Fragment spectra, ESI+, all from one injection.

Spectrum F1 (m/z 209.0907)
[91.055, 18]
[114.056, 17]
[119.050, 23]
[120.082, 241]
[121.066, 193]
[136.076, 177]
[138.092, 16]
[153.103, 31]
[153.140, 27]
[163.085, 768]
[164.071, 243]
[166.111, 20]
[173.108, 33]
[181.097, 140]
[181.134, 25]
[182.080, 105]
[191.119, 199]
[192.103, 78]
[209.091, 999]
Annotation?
Neutral losses: HCN to 182.080, CH2O2 to 163.085. Fragments with one fitting formula: 136.076 C8H10NO+. Observed at 70 s.

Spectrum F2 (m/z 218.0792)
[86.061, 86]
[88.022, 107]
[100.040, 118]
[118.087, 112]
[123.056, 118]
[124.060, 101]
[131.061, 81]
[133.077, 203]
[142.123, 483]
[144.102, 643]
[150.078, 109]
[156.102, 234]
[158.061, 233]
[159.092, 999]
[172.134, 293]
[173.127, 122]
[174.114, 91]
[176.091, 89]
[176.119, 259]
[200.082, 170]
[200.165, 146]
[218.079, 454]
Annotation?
Fragments with one fitting formula: 150.078 C6H8N5+, 118.087 C5H12NO2+, 100.040 C4H6NO2+, 86.061 C4H8NO+. Observed at 66 s.

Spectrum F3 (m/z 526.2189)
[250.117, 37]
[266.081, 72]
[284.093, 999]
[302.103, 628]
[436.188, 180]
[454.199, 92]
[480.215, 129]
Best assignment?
Best ion formula, uncertain: C27H32N3O8+. Observed at 80 s.
Assigned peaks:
- 480.215 C26H30N3O6+
- 454.199 C24H28N3O6+
- 436.188 C24H26N3O5+
- 302.103 C16H16NO5+
- 284.093 C16H14NO4+

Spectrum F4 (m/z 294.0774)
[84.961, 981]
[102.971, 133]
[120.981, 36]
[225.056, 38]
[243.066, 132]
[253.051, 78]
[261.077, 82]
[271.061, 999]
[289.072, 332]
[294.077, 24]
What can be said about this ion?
Probably not a sample metabolite as such: calcium adduct ion, CaC11H19O5Na+. Observed at 58 s.

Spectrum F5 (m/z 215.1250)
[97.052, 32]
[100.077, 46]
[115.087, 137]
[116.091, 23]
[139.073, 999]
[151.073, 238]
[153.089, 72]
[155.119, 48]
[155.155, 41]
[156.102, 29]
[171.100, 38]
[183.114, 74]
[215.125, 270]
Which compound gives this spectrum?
[M+H]+ of C7H14N6O2; a weak lead is 2-N,4-N-bis(methoxymethyl)-1,3,5-triazine-2,4,6-triamine, COCNc1nc(N)nc(NCOC)n1 or something close to it. Observed at 57 s.
Assigned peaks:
- 215.125 C7H15N6O2+ precursor
- 115.087 C5H11N2O+
Ranked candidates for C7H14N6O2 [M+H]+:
- 0.30 2-N,2-N-bis(methoxymethyl)-1,3,5-triazine-2,4,6-triamine, COCN(COC)c1nc(N)nc(N)n1
- 0.30 2-N,4-N-bis(methoxymethyl)-1,3,5-triazine-2,4,6-triamine, COCNc1nc(N)nc(NCOC)n1
- 0.40 none of these

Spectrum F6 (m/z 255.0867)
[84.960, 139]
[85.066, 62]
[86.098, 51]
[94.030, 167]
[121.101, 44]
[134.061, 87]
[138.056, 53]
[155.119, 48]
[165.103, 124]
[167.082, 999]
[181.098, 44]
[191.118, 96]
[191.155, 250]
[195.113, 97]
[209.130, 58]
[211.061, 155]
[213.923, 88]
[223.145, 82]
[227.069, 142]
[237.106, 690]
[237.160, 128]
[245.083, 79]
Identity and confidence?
Fragments with one fitting formula: 138.056 C7H8NO2+, 94.030 C5H4NO+, 85.066 C5H9O+. Observed at 76 s.

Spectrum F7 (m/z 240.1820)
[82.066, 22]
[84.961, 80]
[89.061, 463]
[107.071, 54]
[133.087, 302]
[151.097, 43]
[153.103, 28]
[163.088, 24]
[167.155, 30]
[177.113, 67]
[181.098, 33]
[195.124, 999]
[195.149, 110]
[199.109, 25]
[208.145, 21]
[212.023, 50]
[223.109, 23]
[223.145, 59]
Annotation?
[M+NH4]+ of C10H22O5, probably 3,6,9,12-Tetraoxatetradecan-1-ol, CCOCCOCCOCCOCCO. Likely class: Organooxygen compounds. Observed at 62 s.
Assigned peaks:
- 195.124 C8H19O5+
- 177.113 C8H17O4+
- 151.097 C6H15O4+
- 107.071 C4H11O3+
- 89.061 C4H9O2+
Ranked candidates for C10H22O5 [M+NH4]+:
- 0.70 3,6,9,12-Tetraoxatetradecan-1-ol, CCOCCOCCOCCOCCO
- 0.30 none of these

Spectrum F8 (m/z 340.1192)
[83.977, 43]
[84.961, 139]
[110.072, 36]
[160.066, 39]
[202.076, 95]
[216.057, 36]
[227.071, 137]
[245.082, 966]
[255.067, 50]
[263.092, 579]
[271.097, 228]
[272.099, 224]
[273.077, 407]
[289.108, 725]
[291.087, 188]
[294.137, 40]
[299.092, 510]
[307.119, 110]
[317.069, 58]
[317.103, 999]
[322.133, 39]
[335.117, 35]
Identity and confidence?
Likely metal adduct ion. Observed at 79 s.

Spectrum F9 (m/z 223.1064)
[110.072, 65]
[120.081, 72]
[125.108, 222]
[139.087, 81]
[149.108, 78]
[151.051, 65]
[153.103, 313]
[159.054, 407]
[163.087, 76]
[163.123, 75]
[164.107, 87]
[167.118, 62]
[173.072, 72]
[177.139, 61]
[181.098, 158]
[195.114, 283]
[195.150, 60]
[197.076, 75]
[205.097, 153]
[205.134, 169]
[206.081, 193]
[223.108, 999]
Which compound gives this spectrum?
C9H16N2NaO3+; most likely C9H16N2O3 as [M+Na]+. No structure assigned. Likely class: Carboxylic acids and derivatives. Another ion of the same compound would help confirm this. Observed at 73 s.
Assigned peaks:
- 223.108 C9H16N2NaO3+ precursor
- 181.098 C9H13N2O2+
- 163.087 C9H11N2O+
- 153.103 C8H13N2O+
- 149.108 C9H13N2+
- 139.087 C7H11N2O+
- 125.108 C7H13N2+
- 120.081 C8H10N+

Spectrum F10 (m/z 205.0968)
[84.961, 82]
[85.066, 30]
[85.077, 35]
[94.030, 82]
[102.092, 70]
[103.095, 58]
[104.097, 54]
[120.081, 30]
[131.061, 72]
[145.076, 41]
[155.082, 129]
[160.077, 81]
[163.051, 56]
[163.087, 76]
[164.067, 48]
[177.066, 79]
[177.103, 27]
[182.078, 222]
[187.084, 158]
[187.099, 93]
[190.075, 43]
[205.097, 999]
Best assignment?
Neutral losses: C2H4 to 177.066, C2H2O to 163.087, C3H6 to 163.051, C2H4O2 to 145.076. Fragments with one fitting formula: 155.082 C7H11N2O2+, 145.076 C9H9N2+, 131.061 C8H7N2+, 120.081 C8H10N+, 102.092 C5H12NO+, 94.030 C5H4NO+, 85.077 C4H9N2+, 85.066 C5H9O+. Observed at 90 s.

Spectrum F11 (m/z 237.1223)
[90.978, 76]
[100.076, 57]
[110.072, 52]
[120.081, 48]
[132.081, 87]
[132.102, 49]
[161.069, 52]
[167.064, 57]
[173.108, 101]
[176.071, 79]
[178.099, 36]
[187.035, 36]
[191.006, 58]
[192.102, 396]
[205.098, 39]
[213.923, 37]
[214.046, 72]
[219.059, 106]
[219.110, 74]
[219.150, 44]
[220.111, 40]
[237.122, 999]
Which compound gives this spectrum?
Best ion formula, uncertain: C10H18N2NaO3+. Another ion of the same compound would help confirm this. Observed at 88 s.

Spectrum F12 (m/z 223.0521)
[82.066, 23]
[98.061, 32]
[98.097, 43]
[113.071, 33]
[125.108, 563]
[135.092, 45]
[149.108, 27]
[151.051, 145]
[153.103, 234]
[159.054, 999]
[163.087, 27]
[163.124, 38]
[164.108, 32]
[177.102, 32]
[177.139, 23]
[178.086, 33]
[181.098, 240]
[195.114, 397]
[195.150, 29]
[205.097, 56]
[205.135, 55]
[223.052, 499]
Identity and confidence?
C8H12N2NaO2S+; most likely C8H12N2O2S as [M+Na]+. No structure assigned. Observed at 69 s.

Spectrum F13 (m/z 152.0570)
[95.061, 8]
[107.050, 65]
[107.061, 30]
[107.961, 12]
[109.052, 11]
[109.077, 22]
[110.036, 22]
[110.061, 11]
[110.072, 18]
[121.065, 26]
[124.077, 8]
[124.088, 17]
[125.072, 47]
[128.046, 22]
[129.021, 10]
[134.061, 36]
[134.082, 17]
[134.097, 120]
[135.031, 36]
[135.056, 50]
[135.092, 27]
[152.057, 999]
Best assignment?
Best ion formula, uncertain: C5H6N5O+. The call may need more than this one scan. Observed at 50 s.

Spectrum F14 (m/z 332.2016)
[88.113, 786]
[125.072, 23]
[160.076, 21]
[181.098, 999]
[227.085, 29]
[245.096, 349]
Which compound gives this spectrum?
Formula candidates: C15H30N3O3S+, score 0.81. If right, neutral C15H29N3O3S, [M+H]+. Under C15H30N3O3S+: peaks explained: 245.096 C10H17N2O3S+, 181.098 C9H13N2O2+, 88.113 C5H14N+. Observed at 51 s.

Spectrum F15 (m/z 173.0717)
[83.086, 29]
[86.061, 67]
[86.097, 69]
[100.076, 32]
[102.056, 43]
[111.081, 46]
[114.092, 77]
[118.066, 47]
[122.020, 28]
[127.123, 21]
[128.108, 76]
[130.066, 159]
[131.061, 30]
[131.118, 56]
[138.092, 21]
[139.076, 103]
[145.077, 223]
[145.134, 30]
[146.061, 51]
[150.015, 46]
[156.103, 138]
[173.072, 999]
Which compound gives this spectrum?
C10H9N2O+; most likely C10H8N2O as [M+H]+. No structure assigned. Observed at 67 s.

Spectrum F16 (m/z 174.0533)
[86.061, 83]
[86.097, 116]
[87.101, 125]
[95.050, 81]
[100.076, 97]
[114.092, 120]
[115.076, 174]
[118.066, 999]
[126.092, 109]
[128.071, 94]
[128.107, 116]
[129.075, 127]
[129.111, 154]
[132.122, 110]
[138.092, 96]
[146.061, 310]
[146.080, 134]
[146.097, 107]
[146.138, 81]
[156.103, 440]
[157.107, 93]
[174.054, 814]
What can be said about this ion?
Ion formula C8H9NNaO2+; adduct and structure open. Another ion of the same compound would help confirm this. Observed at 69 s.

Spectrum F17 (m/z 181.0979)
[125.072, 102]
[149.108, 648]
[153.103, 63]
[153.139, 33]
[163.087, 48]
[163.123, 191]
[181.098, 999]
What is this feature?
Best ion formula, uncertain: C9H13N2O2+. Observed at 65 s.

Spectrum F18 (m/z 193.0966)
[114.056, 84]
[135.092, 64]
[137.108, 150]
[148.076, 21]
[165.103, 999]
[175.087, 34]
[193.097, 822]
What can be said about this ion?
Neutral losses: CO to 165.103. Fragments with one fitting formula: 165.103 C9H13N2O+, 137.108 C8H13N2+, 135.092 C8H11N2+, 114.056 C5H8NO2+. Observed at 74 s.

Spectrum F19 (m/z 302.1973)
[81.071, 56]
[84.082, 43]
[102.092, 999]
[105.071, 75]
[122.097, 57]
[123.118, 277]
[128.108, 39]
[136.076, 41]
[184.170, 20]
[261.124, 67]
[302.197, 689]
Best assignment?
Tentatively CC1(C)CC(OC(=O)CCC(=O)O)CC(C)(C)N1CCO (C15H27NO5, [M+H]+). Observed at 89 s.
Assigned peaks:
- 302.197 C15H28NO5+ precursor
- 136.076 C8H10NO+
- 123.118 C9H15+
- 122.097 C8H12N+
- 105.071 C8H9+
- 102.092 C5H12NO+
- 84.082 C5H10N+
- 81.071 C6H9+
Ranked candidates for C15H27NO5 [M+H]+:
- 0.64 CC1(C)CC(OC(=O)CCC(=O)O)CC(C)(C)N1CCO
- 0.05 CC1(C)CC(O)CC(C)(C)N1CCOC(=O)CCC(=O)O
- 0.04 CCON1C(C)(C)CC(OC(=O)CCC(=O)O)CC1(C)C
- 0.03 CC(O)N1C(C)(C)CC(OC(=O)CCC(=O)O)CC1(C)C
- 0.24 none of these

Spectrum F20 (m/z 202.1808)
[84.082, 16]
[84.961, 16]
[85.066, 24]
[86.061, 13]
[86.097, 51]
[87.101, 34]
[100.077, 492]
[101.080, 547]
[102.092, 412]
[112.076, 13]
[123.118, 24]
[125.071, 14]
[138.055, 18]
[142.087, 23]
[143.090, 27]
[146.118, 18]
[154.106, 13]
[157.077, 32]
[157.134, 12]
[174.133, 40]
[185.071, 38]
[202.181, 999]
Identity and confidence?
C11H24NO2+; most likely C11H23NO2 as [M+H]+. No structure assigned. Observed at 89 s.
Assigned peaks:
- 202.181 C11H24NO2+ precursor
- 123.118 C9H15+
- 102.092 C5H12NO+
- 100.077 C5H10NO+
- 86.097 C5H12N+
- 85.066 C5H9O+

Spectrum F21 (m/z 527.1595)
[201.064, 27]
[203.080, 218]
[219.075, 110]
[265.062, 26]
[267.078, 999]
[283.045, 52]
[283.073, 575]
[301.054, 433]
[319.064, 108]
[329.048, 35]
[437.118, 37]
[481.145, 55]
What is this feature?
Formula candidates: C26H28N2O8P+, score 0.35. Observed at 46 s.

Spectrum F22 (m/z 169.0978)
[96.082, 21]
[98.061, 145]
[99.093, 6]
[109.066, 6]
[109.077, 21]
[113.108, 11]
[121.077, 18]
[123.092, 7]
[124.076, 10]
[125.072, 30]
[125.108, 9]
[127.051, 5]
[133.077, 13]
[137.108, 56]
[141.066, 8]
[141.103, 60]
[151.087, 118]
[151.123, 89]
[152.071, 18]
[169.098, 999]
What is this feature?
Tentatively Cyclo(-Ala-Pro), CC1N=C(O)C2CCCN2C1=O (C8H12N2O2, [M+H]+). Observed at 68 s.
Assigned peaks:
- 169.098 C8H13N2O2+ precursor
- 152.071 C8H10NO2+
- 151.087 C8H11N2O+
- 141.103 C7H13N2O+
- 141.066 C6H9N2O2+
- 133.077 C8H9N2+
- 125.108 C7H13N2+
- 125.072 C6H9N2O+
- 124.076 C7H10NO+
- 123.092 C7H11N2+
- 121.077 C7H9N2+
- 113.108 C6H13N2+
- 109.077 C6H9N2+
- 109.066 C7H9O+
- 98.061 C5H8NO+
- 96.082 C6H10N+
Ranked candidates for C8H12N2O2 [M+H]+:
- 0.58 Cyclo(-Ala-Pro), CC1N=C(O)C2CCCN2C1=O
- 0.05 3-[2-[[(Z)-3-oxoprop-1-enyl]amino]ethylamino]prop-2-enal, O=CC=CNCCNC=CC=O
- 0.37 none of these

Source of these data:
Listed for the study as a whole: Epicoccum, Bacillus
Instrument: Q Exactive
Preparation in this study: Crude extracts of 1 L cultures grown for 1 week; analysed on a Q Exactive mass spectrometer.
Time: 1 week
Material: crude extract of culture
Dataset: Florida Citrus Strains crude extracts - 02212020
